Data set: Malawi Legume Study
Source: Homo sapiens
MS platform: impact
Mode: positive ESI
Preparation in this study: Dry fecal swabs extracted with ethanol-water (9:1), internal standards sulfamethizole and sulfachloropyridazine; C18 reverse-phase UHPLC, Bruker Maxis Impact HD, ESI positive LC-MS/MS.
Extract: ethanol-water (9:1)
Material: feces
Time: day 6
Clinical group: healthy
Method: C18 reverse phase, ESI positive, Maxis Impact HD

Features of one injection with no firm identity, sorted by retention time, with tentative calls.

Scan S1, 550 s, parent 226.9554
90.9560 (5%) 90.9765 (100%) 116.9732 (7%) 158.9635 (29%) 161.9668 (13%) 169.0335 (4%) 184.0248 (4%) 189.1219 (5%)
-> Reads as inorganic or metal-containing ion. Confidence 0.80.

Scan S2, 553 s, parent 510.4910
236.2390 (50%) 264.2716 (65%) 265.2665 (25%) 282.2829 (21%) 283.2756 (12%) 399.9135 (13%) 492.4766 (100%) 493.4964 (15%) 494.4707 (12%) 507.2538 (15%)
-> Likely the lipid Cer 32:1;O2 (C32H63NO3, [M+H]+). Some main peaks are unassigned, so the spectrum may be mixed.

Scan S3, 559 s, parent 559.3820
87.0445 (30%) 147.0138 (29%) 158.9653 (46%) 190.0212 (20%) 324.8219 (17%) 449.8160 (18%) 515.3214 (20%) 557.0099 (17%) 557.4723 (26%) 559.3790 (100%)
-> Small ions: 87.0445 C4H7O2+.

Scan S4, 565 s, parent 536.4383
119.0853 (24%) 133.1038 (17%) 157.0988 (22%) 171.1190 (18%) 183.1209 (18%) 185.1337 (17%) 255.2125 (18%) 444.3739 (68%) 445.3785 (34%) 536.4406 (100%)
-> Small ions: 119.0853 C9H11+.

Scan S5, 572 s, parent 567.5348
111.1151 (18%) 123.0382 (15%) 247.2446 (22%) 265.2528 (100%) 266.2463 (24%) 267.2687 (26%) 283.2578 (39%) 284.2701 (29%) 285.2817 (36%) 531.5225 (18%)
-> Tentative composition C36H71O4+. Some main peaks are unassigned, so the spectrum may be mixed.

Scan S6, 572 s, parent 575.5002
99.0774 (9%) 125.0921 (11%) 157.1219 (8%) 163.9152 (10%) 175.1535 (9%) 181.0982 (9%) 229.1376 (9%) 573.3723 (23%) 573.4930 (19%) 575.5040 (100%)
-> Tentative composition C35H68NaO4+. This ion alone may not settle the call.

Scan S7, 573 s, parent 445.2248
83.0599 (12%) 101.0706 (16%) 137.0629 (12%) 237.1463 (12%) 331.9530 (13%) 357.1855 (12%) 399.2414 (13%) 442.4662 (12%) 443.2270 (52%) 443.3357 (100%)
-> Small ions: 101.0706 C4H9N2O+.

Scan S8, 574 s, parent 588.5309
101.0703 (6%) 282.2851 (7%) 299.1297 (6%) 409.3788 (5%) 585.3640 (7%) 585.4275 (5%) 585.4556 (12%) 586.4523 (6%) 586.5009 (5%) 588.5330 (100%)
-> Tentative composition C38H70NO3+. This scan alone may not settle the call.

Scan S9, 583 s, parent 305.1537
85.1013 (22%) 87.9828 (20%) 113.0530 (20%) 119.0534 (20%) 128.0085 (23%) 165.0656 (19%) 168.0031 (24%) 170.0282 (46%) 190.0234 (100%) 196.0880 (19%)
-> Small ions: 85.1013 C6H13+.

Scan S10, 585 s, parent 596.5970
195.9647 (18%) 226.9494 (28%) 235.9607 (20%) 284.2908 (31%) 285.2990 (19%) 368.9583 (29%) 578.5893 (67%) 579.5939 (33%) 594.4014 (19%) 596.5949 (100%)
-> Neutral losses: H2O to 578.5893. Likely formula C38H77NO3 ([M+H]+, ion C38H78NO3+).

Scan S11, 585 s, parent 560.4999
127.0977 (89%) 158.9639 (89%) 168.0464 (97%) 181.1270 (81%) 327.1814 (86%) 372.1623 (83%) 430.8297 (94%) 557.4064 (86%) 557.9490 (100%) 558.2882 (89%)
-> Tentative composition C36H66NO3+. This scan alone may not settle the call.

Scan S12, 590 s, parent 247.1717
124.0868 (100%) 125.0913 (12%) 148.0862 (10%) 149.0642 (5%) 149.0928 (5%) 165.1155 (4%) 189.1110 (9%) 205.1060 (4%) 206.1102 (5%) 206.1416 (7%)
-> Tentative composition C16H23O2+. This scan alone may not settle the call.

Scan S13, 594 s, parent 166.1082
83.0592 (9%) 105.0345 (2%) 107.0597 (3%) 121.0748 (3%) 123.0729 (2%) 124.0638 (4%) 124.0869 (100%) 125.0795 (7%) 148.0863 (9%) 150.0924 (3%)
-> Not annotated.

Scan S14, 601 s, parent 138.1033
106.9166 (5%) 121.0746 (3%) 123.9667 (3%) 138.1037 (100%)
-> Tentative composition C7H12N3+. This scan alone may not settle the call.

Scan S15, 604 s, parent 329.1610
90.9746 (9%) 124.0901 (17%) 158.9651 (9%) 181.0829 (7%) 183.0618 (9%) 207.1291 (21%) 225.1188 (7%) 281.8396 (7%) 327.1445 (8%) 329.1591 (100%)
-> Not annotated.

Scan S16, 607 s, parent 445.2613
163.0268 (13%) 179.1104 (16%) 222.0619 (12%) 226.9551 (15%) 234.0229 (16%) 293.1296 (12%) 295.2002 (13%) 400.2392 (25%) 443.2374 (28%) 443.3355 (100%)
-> Neutral losses: CH3NO to 400.2392.

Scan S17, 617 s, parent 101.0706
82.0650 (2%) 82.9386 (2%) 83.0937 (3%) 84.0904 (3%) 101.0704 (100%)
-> Tentative composition C4H9N2O+.

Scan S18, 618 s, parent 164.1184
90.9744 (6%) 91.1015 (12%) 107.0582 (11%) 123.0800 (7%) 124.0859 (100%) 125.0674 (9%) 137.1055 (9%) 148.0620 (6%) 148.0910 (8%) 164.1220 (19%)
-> Tentative composition C9H14N3+. This scan alone may not settle the call. Confidence 0.67.

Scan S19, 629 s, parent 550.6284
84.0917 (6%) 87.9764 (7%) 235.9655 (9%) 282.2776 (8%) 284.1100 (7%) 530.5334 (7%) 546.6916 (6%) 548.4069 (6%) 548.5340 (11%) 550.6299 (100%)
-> Tentative composition C38H80N+.
